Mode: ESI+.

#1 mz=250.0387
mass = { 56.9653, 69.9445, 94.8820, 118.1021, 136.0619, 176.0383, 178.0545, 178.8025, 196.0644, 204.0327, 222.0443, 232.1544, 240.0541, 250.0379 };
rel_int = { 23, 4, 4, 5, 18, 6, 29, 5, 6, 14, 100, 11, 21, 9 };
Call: Likely calcium adduct ion: CaC10H12NO4+. tR 0.5 min.

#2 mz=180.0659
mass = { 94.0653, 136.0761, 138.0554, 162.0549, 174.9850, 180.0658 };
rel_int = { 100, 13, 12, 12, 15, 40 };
label = ["C6H8N+ (loss of C3H2O3)", "C8H10NO+ (loss of CO2)", "C7H8NO2+ (loss of C2H2O)", "C9H8NO2+ (loss of H2O)", "", "C9H10NO3+ (precursor)"]
Call: [M+H]+ of C9H9NO3; probably 4-Acetamidobenzoic acid, CC(=O)Nc1ccc(C(=O)O)cc1 or a near isomer. Likely class: Benzene and substituted derivatives. tR 1.8 min.
Structure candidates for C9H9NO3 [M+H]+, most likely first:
- 4-Acetamidobenzoic acid, CC(=O)Nc1ccc(C(=O)O)cc1, p=0.45
- something else, p=0.55

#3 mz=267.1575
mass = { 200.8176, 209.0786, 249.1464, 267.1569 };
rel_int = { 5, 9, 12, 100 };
label = ["", "C9H14NaO4+ (loss of C4H10)", "C13H22NaO3+ (loss of H2O)", "C13H24NaO4+ (precursor)"]
Call: Ion formula probably C13H24NaO4+. tR 2.4 min.

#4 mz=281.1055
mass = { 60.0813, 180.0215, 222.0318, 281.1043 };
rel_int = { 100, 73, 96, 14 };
label = ["C3H10N+", "C9H7ClNO+", "C11H9ClNO2+ (loss of C3H9N)", "C14H18ClN2O2+ (precursor)"]
Call: C14H18ClN2O2+; most likely C14H18ClN2O2 as [M]+. No structure assigned. tR 2.4 min.
Structure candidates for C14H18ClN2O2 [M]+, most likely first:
- C[N+](C)(C)C(Cc1c[nH]c2ccc(Cl)cc12)C(=O)O (in silico), p=0.07
- C[N+](C)(C)C(Cc1c[nH]c2c(Cl)cccc12)C(=O)O (in silico), p=0.05
- something else, p=0.88

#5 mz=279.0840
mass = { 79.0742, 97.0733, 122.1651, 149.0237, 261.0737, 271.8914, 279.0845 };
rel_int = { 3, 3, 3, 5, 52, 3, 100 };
label = ["", "", "", "C8H5O3+", "C12H14NaO5+ (loss of H2O)", "", "C12H16NaO6+ (precursor)"]
Call: Ion formula probably C12H16NaO6+. tR 2.6 min.

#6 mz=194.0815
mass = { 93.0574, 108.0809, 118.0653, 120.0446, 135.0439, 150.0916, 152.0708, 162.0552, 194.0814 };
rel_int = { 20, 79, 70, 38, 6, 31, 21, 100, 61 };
label = ["C6H7N+•", "C7H10N+ (loss of C3H2O3)", "C8H8N+ (loss of C2H4O3)", "C7H6NO+ (loss of C3H6O2)", "C8H7O2+ from *c1ccc(C(=O)OC)cc1", "C9H12NO+ (loss of CO2)", "C8H10NO2+ (loss of C2H2O)", "C9H8NO2+ (loss of CH4O)", "C10H12NO3+ (precursor)"]
Call: [M+H]+ of C10H11NO3, probably methyl 4-acetamidobenzoate, COC(=O)c1ccc(NC(C)=O)cc1. tR 2.9 min.
Structure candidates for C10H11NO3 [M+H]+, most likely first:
- methyl 4-acetamidobenzoate, COC(=O)c1ccc(NC(C)=O)cc1, p=0.74
- something else, p=0.26

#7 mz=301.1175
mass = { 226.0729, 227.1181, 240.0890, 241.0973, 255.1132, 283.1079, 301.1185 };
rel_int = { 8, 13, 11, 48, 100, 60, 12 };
label = ["", "C14H15N2O+ (loss of C2H2O3)", "C14H12N2O2+•", "C14H13N2O2+ (loss of C2H4O2)", "C15H15N2O2+ (loss of CH2O2)", "C16H15N2O3+ (loss of H2O)", "C16H17N2O4+ (precursor)"]
Call: C16H17N2O4+; most likely C16H16N2O4 as [M+H]+. No structure assigned. tR 3.1 min.
Structure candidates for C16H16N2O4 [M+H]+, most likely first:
- C=CC1=C(C)C(=CC2=NC(=O)C(CCC(=O)O)=C2C)NC1=O, p=0.16
- something else, p=0.84

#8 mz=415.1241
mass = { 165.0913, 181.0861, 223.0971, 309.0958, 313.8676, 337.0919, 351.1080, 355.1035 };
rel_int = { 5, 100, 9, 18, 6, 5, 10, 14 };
label = ["C10H13O2+", "C10H13O3+", "C12H15O4+", "", "", "C16H17O8+ (loss of C2H6O3)", "C17H19O8+ (loss of CH2O2 + H2O)", "C16H19O9+ (loss of C2H4O2)"]
Call: Ion formula probably C18H23O11+. tR 3.2 min.

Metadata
Organism or sample type: Homo sapiens
MS platform: Q Exactive
Sample metadata: clinical group: osteoarthritis; material: plasma
Dataset: 05122022 Osteoarthritis plasma
Accession: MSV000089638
